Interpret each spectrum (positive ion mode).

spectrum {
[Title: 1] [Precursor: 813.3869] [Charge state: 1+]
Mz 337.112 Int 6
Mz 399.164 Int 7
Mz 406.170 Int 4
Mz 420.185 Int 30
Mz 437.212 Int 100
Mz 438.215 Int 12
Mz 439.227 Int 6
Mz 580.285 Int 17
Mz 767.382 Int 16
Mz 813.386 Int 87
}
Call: C35H54N10NaO11+; most likely C35H54N10O11 as [M+Na]+. No structure assigned. This ion alone may not settle the call. Estimated probability 0.70. tR 1.7 min.
Peak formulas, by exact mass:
m/z 813.386 precursor
m/z 767.382 C34H52N10NaO9+ (loss of CH2O2)

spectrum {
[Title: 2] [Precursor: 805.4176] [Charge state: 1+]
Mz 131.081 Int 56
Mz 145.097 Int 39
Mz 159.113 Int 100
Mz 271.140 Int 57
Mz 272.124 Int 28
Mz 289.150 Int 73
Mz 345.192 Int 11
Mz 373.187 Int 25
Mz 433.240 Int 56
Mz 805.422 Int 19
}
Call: Low-mass fragments fit 145.097 C6H13N2O2+, 131.081 C5H11N2O2+. tR 1.8 min.

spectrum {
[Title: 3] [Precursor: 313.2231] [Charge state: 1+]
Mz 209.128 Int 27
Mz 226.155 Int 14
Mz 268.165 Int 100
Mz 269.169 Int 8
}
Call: Neutral losses: C2H7N to 268.165. Candidate ion formulas, none certain: C15H29N4O3+ (score 0.57, explains 83%). If right, neutral C15H28N4O3, [M+H]+. Assuming C15H29N4O3+: fragments: 268.165 C13H22N3O3+, 226.155 C11H20N3O2+, 209.128 C11H17N2O2+. tR 1.1 min.

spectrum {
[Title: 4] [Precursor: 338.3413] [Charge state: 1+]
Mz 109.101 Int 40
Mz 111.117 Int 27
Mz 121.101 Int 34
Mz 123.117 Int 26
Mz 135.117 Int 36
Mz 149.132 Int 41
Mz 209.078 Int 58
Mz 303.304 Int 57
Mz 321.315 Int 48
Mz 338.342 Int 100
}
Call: A weak lead: FA 22:1 amide, C22H43NO, [M+H]+. Estimated probability 0.58. tR 8.3 min.
Peak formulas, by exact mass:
m/z 338.342 precursor
m/z 321.315 C22H41O+ (loss of NH3)
m/z 303.304 C22H39+ (loss of H2O + NH3)
m/z 149.132 C11H17+
m/z 135.117 C10H15+
m/z 123.117 C9H15+
m/z 121.101 C9H13+
m/z 111.117 C8H15+
m/z 109.101 C8H13+

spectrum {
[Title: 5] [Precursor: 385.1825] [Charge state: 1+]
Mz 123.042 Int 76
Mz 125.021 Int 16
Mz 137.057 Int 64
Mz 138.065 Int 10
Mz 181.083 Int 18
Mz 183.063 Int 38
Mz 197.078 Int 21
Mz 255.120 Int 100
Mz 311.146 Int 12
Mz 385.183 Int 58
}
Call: Best ion formula, uncertain: C17H30NaO8+. Estimated probability 0.60. tR 9.8 min.
Peak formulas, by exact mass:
m/z 385.183 precursor
m/z 311.146 C14H24NaO6+ (loss of C3H6O2)
m/z 255.120 C11H20NaO5+
m/z 197.078 C8H14NaO4+
m/z 183.063 C7H12NaO4+
m/z 181.083 C8H14NaO3+
m/z 137.057 C6H10NaO2+
m/z 125.021 C4H6NaO3+
m/z 123.042 C5H8NaO2+

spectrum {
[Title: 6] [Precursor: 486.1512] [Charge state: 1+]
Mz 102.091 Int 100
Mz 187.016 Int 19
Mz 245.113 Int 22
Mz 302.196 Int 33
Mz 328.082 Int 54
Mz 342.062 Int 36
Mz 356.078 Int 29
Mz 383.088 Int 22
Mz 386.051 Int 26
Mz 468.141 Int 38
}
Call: Neutral losses: H2O to 468.141. Low-mass fragments fit 102.091 C5H12NO+. tR 1.4 min.

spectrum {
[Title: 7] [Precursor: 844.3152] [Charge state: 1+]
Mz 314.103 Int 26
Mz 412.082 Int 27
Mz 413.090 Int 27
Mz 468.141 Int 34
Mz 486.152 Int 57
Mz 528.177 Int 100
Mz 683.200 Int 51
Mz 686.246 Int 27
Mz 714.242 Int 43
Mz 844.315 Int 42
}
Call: Best ion formula, uncertain: C34H50N7O18+. This ion alone may not settle the call. Estimated probability 0.59. tR 1.7 min.
Peak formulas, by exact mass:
m/z 844.315 precursor
m/z 714.242 C24H40N7O18+
m/z 686.246 C23H40N7O17+
m/z 683.200 C23H35N6O18+

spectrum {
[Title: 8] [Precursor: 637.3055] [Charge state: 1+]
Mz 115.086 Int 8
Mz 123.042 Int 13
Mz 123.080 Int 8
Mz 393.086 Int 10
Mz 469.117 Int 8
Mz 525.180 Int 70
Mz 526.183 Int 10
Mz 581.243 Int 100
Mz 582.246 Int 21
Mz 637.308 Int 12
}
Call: Neutral losses: C4H8 to 581.243. Low-mass fragments fit 115.086 C5H11N2O+. tR 8.3 min.

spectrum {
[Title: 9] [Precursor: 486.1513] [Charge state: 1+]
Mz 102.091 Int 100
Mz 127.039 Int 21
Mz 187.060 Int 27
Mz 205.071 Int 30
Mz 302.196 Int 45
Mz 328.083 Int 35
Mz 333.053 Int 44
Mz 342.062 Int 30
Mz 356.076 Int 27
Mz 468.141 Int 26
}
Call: Neutral losses: H2O to 468.141. Candidate ion formulas, none certain: C20H28N3O9S+ (score 0.10, explains 100%). tR 1.5 min.

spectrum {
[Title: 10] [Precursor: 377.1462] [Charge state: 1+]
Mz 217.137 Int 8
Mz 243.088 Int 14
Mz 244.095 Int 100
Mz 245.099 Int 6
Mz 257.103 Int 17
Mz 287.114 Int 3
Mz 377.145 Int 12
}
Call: [M+H]+ of C17H20N4O6, probably Riboflavin, Cc1cc2nc3c(=O)[nH]c(=O)nc-3n(CC(O)C(O)C(O)CO)c2cc1C. Likely class: Pteridines and derivatives. This scan alone may not settle the call. Estimated probability 0.76. tR 2.9 min.
Structure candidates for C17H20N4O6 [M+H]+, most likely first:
76% Riboflavin, Cc1cc2nc3c(=O)[nH]c(=O)nc-3n(CC(O)C(O)C(O)CO)c2cc1C
24% other

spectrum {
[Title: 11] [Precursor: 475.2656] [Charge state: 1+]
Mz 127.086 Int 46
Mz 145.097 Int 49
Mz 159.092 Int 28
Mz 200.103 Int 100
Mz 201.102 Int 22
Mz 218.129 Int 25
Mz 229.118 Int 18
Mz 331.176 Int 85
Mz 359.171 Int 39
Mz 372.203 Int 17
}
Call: Best ion formula, uncertain: C23H35N6O5+. Estimated probability 0.63. tR 1.8 min.
Peak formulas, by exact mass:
m/z 372.203 C19H26N5O3+
m/z 359.171 C18H23N4O4+
m/z 331.176 C17H23N4O3+
m/z 218.129 C12H16N3O+
m/z 201.102 C12H13N2O+
m/z 200.103 C8H14N3O3+
m/z 159.092 C10H11N2+
m/z 145.097 C6H13N2O2+
m/z 127.086 C6H11N2O+

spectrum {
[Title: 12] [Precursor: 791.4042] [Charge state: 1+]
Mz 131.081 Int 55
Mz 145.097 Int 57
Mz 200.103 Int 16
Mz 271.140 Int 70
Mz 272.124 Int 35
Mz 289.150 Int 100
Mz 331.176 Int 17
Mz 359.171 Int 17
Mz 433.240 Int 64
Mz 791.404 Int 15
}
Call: C35H55N10O11+; most likely C35H54N10O11 as [M+H]+. No structure assigned. Estimated probability 0.75. tR 1.9 min.
Peak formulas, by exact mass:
m/z 791.404 precursor
m/z 272.124 C11H18N3O5+
m/z 200.103 C8H14N3O3+
m/z 145.097 C6H13N2O2+
m/z 131.081 C5H11N2O2+

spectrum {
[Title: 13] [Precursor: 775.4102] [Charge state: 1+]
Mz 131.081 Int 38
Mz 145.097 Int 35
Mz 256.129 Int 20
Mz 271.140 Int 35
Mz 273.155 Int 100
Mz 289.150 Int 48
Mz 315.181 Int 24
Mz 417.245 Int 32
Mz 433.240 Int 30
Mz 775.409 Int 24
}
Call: Low-mass fragments fit 145.097 C6H13N2O2+, 131.081 C5H11N2O2+. tR 1.9 min.

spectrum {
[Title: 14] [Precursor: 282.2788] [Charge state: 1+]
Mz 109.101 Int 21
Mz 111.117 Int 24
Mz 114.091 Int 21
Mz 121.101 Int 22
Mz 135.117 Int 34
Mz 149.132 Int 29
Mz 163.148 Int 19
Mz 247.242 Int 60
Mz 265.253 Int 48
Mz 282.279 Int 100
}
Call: A weak lead: FA 18:1 amide, C18H35NO, [M+H]+. Estimated probability 0.52. tR 8.2 min.
Peak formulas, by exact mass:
m/z 282.279 precursor
m/z 265.253 C18H33O+ (loss of NH3)
m/z 247.242 C18H31+ (loss of H2O + NH3)
m/z 149.132 C11H17+
m/z 135.117 C10H15+
m/z 121.101 C9H13+
m/z 114.091 C6H12NO+
m/z 111.117 C8H15+
m/z 109.101 C8H13+

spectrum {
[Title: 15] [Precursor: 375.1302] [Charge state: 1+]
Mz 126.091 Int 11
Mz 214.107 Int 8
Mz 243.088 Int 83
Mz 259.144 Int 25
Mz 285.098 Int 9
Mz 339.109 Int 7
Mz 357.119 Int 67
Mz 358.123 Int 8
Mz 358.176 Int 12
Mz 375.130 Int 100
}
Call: Best ion formula, uncertain: C17H19N4O6+. Estimated probability 0.70. tR 2.5 min.
Peak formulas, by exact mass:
m/z 375.130 precursor
m/z 357.119 C17H17N4O5+ (loss of H2O)
m/z 339.109 C17H15N4O4+ (loss of 2 H2O)
m/z 285.098 C14H13N4O3+ (loss of C3H6O3)
m/z 259.144 C15H19N2O2+
m/z 243.088 C12H11N4O2+
m/z 126.091 C7H12NO+
Structure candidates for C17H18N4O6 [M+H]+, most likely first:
33% Vitamin B2 aldehyde, Cc1cc2nc3c(=O)[nH]c(=O)nc-3n(CC(O)C(O)C(O)C=O)c2cc1C
13% Cc1cc2nc3c(=O)[nH]c(=O)nc-3n(CC3OC(O)C(O)C3O)c2cc1C
54% other

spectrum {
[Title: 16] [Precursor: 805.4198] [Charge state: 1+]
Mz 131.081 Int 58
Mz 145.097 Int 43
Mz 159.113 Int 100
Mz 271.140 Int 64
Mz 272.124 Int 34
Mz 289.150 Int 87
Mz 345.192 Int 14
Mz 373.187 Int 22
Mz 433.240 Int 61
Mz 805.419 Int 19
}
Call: Low-mass fragments fit 145.097 C6H13N2O2+, 131.081 C5H11N2O2+. tR 1.8 min.

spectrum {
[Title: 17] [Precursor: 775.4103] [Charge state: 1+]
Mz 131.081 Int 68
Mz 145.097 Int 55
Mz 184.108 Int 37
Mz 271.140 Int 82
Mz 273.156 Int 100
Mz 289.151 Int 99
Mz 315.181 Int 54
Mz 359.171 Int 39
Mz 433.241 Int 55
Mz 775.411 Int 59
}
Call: Low-mass fragments fit 145.097 C6H13N2O2+, 131.081 C5H11N2O2+. tR 1.7 min.

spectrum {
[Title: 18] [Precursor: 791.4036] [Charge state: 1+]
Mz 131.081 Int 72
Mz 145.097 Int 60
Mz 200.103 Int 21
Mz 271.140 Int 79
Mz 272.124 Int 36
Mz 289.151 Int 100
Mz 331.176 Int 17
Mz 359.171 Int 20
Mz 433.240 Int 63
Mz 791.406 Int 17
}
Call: C35H55N10O11+; most likely C35H54N10O11 as [M+H]+. No structure assigned. Estimated probability 0.75. tR 1.6 min.
Peak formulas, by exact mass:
m/z 791.406 precursor
m/z 272.124 C11H18N3O5+
m/z 200.103 C8H14N3O3+
m/z 145.097 C6H13N2O2+
m/z 131.081 C5H11N2O2+

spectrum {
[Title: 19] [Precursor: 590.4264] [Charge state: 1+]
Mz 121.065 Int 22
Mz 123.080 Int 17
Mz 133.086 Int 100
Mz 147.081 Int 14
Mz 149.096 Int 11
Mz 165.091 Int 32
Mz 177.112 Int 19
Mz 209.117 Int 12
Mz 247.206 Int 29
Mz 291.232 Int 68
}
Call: Tentatively CCCCCCCCCc1ccc(OCCOCCOCCOCCOCCOCCOCCOCCO)cc1 or a related isomer (C31H56O9, [M+NH4]+). Estimated probability 0.52. tR 7.8 min.
Peak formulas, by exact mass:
m/z 291.232 C19H31O2+
m/z 247.206 C17H27O+
m/z 209.117 C12H17O3+
m/z 165.091 C10H13O2+
m/z 149.096 C10H13O+
m/z 147.081 C10H11O+
m/z 123.080 C8H11O+
m/z 121.065 C8H9O+
Structure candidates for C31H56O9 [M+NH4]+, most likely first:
32% CCCCCCCCCc1ccc(OCCOCCOCCOCCOCCOCCOCCOCCO)cc1
6% CCCCCCC(C)(C)c1ccc(OCCOCCOCCOCCOCCOCCOCCOCCO)cc1
4% CCC(C)CCC(CC)c1ccc(OCCOCCOCCOCCOCCOCCOCCOCCO)cc1
4% CCCCC(CCCC)c1ccc(OCCOCCOCCOCCOCCOCCOCCOCCO)cc1
3% CCCCCC(C)(CC)c1ccc(OCCOCCOCCOCCOCCOCCOCCOCCO)cc1
51% other

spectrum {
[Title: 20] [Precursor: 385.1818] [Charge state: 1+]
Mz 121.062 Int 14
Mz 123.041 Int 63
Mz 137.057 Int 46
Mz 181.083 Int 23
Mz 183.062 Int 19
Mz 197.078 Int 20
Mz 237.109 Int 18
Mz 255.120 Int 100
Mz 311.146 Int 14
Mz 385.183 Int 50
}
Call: Best ion formula, uncertain: C17H30NaO8+. Estimated probability 0.60. tR 10.2 min.
Peak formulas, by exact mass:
m/z 385.183 precursor
m/z 311.146 C14H24NaO6+ (loss of C3H6O2)
m/z 255.120 C11H20NaO5+
m/z 237.109 C11H18NaO4+
m/z 197.078 C8H14NaO4+
m/z 183.062 C7H12NaO4+
m/z 181.083 C8H14NaO3+
m/z 137.057 C6H10NaO2+
m/z 123.041 C5H8NaO2+
m/z 121.062 C6H10NaO+

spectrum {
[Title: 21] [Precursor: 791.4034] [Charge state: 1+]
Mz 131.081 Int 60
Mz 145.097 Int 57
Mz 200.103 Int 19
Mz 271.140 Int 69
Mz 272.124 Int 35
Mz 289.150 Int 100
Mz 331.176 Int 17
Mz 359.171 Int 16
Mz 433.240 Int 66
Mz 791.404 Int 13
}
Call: C35H55N10O11+; most likely C35H54N10O11 as [M+H]+. No structure assigned. Estimated probability 0.75. tR 1.8 min.
Peak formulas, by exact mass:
m/z 791.404 precursor
m/z 200.103 C8H14N3O3+
m/z 145.097 C6H13N2O2+
m/z 131.081 C5H11N2O2+

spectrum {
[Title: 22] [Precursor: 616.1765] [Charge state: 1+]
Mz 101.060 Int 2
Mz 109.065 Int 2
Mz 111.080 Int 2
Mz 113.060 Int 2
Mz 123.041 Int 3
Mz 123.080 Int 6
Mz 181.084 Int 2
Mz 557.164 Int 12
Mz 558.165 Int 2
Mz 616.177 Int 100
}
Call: Low-mass fragments fit 109.065 C7H9O+. tR 6.9 min.

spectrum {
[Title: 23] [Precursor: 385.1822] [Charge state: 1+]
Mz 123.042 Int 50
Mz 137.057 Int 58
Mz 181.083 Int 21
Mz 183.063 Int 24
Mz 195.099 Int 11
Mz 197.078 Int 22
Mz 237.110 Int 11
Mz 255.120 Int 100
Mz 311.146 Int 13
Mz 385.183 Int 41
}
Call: Best ion formula, uncertain: C17H30NaO8+. Estimated probability 0.60. tR 9.4 min.
Peak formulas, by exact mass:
m/z 385.183 precursor
m/z 311.146 C14H24NaO6+ (loss of C3H6O2)
m/z 255.120 C11H20NaO5+
m/z 237.110 C11H18NaO4+
m/z 197.078 C8H14NaO4+
m/z 195.099 C9H16NaO3+
m/z 183.063 C7H12NaO4+
m/z 181.083 C8H14NaO3+
m/z 137.057 C6H10NaO2+
m/z 123.042 C5H8NaO2+

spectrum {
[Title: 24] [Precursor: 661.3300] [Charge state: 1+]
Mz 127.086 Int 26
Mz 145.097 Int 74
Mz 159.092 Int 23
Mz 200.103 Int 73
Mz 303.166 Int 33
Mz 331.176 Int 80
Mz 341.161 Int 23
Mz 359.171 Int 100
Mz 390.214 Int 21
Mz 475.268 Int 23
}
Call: Low-mass fragments fit 159.092 C10H11N2+, 145.097 C6H13N2O2+. tR 1.8 min.

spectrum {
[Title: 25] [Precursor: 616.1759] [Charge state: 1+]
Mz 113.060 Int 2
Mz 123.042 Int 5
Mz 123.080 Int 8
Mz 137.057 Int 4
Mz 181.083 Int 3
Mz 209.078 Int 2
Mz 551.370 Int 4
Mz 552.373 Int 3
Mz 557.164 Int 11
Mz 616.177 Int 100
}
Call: No annotation. tR 7.0 min.

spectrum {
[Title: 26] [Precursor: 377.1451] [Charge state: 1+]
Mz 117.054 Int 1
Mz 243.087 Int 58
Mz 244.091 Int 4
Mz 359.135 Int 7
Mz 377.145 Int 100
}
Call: [M+H]+ of C17H20N4O6, probably Riboflavin, Cc1cc2nc3c(=O)[nH]c(=O)nc-3n(CC(O)C(O)C(O)CO)c2cc1C. Likely class: Pteridines and derivatives. Estimated probability 0.90. tR 2.3 min.
Peak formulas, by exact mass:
m/z 377.145 precursor
m/z 359.135 C17H19N4O5+ (loss of H2O)
Structure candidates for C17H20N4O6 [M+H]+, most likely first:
90% Riboflavin, Cc1cc2nc3c(=O)[nH]c(=O)nc-3n(CC(O)C(O)C(O)CO)c2cc1C
10% other

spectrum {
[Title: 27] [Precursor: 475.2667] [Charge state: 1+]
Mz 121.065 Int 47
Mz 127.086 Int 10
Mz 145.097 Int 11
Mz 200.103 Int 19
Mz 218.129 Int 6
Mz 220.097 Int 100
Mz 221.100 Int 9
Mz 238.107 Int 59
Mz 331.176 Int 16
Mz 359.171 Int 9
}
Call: Low-mass fragments fit 145.097 C6H13N2O2+. Candidate ion formulas, none certain: C23H35N6O5+ (score 0.09, explains 100%). tR 1.8 min.

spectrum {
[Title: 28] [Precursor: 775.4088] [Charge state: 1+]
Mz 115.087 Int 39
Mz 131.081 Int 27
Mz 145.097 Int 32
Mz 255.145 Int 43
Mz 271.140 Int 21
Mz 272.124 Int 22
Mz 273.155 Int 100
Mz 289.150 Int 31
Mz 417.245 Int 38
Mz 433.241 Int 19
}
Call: Best ion formula, uncertain: C34H59N6O14+. This ion alone may not settle the call. Estimated probability 0.58. tR 1.8 min.
Peak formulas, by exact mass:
m/z 289.150 C11H21N4O5+
m/z 273.155 C11H21N4O4+
m/z 272.124 C11H18N3O5+
m/z 145.097 C6H13N2O2+
m/z 131.081 C5H11N2O2+
m/z 115.087 C5H11N2O+

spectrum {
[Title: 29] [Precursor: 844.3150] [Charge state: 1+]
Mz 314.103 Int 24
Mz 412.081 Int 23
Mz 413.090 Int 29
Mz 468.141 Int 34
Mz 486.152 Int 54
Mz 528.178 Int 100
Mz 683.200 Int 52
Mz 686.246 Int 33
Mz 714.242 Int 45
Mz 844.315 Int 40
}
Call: Best ion formula, uncertain: C34H50N7O18+. This ion alone may not settle the call. Estimated probability 0.64. tR 1.9 min.
Peak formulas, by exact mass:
m/z 844.315 precursor
m/z 714.242 C24H40N7O18+
m/z 686.246 C23H40N7O17+
m/z 683.200 C23H35N6O18+

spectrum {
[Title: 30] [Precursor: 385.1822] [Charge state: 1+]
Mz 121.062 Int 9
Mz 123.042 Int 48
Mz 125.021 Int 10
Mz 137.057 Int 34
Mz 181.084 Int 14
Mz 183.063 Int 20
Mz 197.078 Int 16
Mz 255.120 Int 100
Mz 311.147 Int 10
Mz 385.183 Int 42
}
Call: Best ion formula, uncertain: C17H30NaO8+. Estimated probability 0.60. tR 10.3 min.
Peak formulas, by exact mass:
m/z 385.183 precursor
m/z 311.147 C14H24NaO6+ (loss of C3H6O2)
m/z 255.120 C11H20NaO5+
m/z 197.078 C8H14NaO4+
m/z 183.063 C7H12NaO4+
m/z 181.084 C8H14NaO3+
m/z 137.057 C6H10NaO2+
m/z 125.021 C4H6NaO3+
m/z 123.042 C5H8NaO2+
m/z 121.062 C6H10NaO+

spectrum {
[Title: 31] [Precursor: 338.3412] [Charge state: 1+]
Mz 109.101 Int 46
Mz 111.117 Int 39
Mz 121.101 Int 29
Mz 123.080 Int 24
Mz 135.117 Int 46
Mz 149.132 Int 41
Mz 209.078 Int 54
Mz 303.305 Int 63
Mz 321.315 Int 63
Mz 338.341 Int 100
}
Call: A weak lead: FA 22:1 amide, C22H43NO, [M+H]+. Estimated probability 0.58. tR 8.2 min.
Peak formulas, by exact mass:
m/z 338.341 precursor
m/z 321.315 C22H41O+ (loss of NH3)
m/z 303.305 C22H39+ (loss of H2O + NH3)
m/z 149.132 C11H17+
m/z 135.117 C10H15+
m/z 123.080 C8H11O+
m/z 121.101 C9H13+
m/z 111.117 C8H15+
m/z 109.101 C8H13+

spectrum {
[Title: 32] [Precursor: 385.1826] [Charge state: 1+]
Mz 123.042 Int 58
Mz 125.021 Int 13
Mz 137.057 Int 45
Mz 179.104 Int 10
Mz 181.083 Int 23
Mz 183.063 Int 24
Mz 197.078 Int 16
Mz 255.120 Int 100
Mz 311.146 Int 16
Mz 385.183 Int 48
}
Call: Best ion formula, uncertain: C17H30NaO8+. Estimated probability 0.60. tR 10.1 min.
Peak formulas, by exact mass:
m/z 385.183 precursor
m/z 311.146 C14H24NaO6+ (loss of C3H6O2)
m/z 255.120 C11H20NaO5+
m/z 197.078 C8H14NaO4+
m/z 183.063 C7H12NaO4+
m/z 181.083 C8H14NaO3+
m/z 179.104 C9H16NaO2+
m/z 137.057 C6H10NaO2+
m/z 125.021 C4H6NaO3+
m/z 123.042 C5H8NaO2+

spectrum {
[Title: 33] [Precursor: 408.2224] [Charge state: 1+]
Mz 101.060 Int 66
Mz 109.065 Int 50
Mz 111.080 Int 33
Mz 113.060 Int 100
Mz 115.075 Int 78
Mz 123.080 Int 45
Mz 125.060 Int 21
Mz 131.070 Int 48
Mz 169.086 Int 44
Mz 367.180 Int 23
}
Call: C18H34NO9+; most likely C18H30O9 as [M+NH4]+. No structure assigned. Estimated probability 0.76. tR 4.6 min.
Peak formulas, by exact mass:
m/z 169.086 C9H13O3+
m/z 131.070 C6H11O3+
m/z 125.060 C7H9O2+
m/z 123.080 C8H11O+
m/z 115.075 C6H11O2+
m/z 113.060 C6H9O2+
m/z 111.080 C7H11O+
m/z 109.065 C7H9O+
m/z 101.060 C5H9O2+

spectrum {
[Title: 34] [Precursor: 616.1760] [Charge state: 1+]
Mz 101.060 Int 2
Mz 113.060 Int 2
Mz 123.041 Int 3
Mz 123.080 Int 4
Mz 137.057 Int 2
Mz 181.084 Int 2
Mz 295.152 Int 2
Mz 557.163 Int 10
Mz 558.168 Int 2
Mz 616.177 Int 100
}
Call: Low-mass fragments fit 113.060 C6H9O2+, 101.060 C5H9O2+. tR 6.8 min.

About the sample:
Sample origin: Streptomyces sp.
Acquired on: Q Exactive
Time: 14 days
Medium: ISP-2 agar
Extract: methanol
Method: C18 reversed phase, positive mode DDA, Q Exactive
Material: culture extract
Project: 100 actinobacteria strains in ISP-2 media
